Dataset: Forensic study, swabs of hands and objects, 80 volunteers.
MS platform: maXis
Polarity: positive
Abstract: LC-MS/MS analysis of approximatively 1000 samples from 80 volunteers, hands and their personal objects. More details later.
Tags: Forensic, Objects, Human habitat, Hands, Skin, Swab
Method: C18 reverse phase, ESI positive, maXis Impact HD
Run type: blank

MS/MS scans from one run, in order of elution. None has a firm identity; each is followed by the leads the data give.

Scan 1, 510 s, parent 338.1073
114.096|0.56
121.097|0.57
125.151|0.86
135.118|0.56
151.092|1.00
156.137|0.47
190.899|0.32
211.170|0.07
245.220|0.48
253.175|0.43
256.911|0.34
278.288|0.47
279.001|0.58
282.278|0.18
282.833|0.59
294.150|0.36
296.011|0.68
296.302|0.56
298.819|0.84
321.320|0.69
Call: No formula scored well. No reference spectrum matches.

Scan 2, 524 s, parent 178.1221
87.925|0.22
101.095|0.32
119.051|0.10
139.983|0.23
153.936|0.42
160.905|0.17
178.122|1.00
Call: Ion formula probably C11H16NO+. A better scan would help confirm this.

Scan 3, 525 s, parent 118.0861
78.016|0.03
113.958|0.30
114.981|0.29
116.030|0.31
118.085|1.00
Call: Ion formula probably C5H12NO2+.

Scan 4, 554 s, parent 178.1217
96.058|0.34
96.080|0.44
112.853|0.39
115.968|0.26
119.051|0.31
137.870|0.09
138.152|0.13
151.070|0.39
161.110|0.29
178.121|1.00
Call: Ion C11H16NO+, likely [M+H]+ of C11H15NO; structure open.

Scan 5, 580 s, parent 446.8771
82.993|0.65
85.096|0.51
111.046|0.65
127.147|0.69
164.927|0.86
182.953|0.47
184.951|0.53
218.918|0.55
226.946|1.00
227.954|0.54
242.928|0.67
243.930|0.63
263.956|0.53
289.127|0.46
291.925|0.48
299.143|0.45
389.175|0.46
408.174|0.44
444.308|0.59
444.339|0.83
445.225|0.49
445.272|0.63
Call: No formula scored well. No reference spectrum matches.
